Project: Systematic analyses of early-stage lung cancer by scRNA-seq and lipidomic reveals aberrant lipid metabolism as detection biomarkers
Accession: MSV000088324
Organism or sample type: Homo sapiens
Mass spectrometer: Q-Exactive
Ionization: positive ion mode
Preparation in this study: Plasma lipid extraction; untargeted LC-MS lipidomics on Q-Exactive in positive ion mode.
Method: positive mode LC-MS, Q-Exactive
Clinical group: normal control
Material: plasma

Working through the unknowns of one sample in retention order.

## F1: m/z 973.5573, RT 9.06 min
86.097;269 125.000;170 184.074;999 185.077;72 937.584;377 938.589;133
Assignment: Mass differences fit HCl to 937.584. Low-mass fragments fit 86.097 C5H12N+.

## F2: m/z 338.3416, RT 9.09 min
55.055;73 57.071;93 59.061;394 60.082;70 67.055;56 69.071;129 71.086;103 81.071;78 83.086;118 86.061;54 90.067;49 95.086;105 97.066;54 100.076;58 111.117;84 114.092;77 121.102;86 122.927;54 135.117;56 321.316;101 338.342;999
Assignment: Ion C22H44NO+, likely [M+H]+ of C22H43NO; structure open. Confidence 0.78.

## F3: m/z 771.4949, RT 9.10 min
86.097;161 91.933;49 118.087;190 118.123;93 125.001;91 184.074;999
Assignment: Low-mass fragments fit 118.123 C6H16NO+, 118.087 C5H12NO2+, 86.097 C5H12N+.

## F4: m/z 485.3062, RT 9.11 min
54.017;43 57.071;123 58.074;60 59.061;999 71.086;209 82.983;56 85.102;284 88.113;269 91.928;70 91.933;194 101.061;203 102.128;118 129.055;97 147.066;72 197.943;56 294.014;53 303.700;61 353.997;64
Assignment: Formula candidates: C25H45N2O5S+ (score 0.09, explains 68%). Low-mass fragments fit 88.113 C5H14N+, 85.102 C6H13+, 71.086 C5H11+, 59.061 C2H7N2+, 57.071 C4H9+.

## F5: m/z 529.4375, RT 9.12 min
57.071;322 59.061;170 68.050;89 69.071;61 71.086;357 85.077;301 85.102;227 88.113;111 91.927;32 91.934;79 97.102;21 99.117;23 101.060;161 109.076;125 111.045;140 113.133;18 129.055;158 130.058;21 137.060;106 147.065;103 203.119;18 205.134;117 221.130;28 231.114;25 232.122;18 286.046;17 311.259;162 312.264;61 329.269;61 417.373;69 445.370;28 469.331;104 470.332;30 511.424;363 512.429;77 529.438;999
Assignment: Low-mass fragments fit 85.102 C6H13+, 85.077 C4H9N2+, 71.086 C5H11+, 59.061 C2H7N2+, 57.071 C4H9+.

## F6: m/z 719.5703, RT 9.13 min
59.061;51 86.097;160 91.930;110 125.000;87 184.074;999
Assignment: Ion C39H80N2O7P+, likely [M+H]+ of C39H79N2O7P; structure open. Confidence 0.85.

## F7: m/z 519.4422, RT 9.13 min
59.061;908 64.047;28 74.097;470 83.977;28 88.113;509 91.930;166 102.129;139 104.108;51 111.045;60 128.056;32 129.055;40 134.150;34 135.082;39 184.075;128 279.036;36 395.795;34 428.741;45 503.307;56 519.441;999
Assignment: Ion formula probably C31H60NaO4+. Another ion of the same compound would help confirm this. Much of the strong signal is not assigned to this ion.

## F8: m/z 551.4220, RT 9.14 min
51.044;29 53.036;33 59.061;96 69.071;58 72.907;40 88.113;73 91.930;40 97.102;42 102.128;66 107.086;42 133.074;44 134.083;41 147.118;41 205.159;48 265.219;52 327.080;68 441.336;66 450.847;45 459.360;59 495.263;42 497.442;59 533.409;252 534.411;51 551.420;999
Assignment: Ion formula probably C35H55N2O3+.

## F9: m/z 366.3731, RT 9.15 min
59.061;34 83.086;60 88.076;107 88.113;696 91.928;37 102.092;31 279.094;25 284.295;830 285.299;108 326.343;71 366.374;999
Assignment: Ion C24H48NO+, likely [M+H]+ of C24H47NO; structure open. Confidence 0.74.
Candidates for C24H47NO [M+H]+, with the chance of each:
  N-cyclohexyloctadecanamide, CCCCCCCCCCCCCCCCCC(=O)NC1CCCCC1: 0.30
  amylamine-C19:1, CCCCCCCCC=CCCCCCCCCC(=O)NCCCCC: 0.04
  not listed: 0.66

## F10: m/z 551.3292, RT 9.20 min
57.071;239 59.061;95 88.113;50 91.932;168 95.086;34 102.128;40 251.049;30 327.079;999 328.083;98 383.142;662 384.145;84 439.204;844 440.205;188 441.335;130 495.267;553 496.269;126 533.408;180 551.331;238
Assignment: Tentatively bis(2,4-ditert-butylphenyl) phenyl phosphate, CC(C)(C)c1ccc(OP(=O)(Oc2ccccc2)Oc2ccc(C(C)(C)C)cc2C(C)(C)C)c(C(C)(C)C)c1 (C34H47O4P, [M+H]+). Confidence 0.68.
Candidates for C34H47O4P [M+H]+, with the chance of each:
  bis(2,4-ditert-butylphenyl) phenyl phosphate, CC(C)(C)c1ccc(OP(=O)(Oc2ccccc2)Oc2ccc(C(C)(C)C)cc2C(C)(C)C)c(C(C)(C)C)c1: 0.68
  not listed: 0.32

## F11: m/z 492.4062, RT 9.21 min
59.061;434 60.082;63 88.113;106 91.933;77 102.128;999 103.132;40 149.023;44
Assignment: Ion formula probably C30H54NO4+. Confidence 0.65.

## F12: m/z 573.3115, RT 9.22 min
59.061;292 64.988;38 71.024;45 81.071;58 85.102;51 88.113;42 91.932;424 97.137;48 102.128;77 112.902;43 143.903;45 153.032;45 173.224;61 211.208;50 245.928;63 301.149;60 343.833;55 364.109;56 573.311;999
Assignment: Ion formula probably C34H47NaO4P+. Another ion of the same compound would help confirm this.

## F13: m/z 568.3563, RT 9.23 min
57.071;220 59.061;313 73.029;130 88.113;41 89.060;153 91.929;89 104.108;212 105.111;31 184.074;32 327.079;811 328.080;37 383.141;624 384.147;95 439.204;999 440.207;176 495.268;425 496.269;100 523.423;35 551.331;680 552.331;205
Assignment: Ion formula probably C34H51NO4P+. Likely class: Organic phosphoric acids and derivatives. Confidence 0.89.

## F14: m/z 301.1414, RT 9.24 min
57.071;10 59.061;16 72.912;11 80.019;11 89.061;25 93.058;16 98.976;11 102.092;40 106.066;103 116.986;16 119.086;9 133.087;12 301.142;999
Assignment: Low-mass fragments fit 119.086 C9H11+, 106.066 C7H8N+, 89.061 C4H9O2+, 59.061 C2H7N2+, 57.071 C4H9+.

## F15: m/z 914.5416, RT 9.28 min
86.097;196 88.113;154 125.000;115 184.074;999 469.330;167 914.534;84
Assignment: Low-mass fragments fit 88.113 C5H14N+, 86.097 C5H12N+.

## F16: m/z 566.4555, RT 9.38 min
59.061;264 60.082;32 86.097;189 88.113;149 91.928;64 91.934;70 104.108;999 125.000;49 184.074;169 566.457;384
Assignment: Probably PC O-22:0, C30H64NO6P, as [M+H]+. Confidence 0.80.
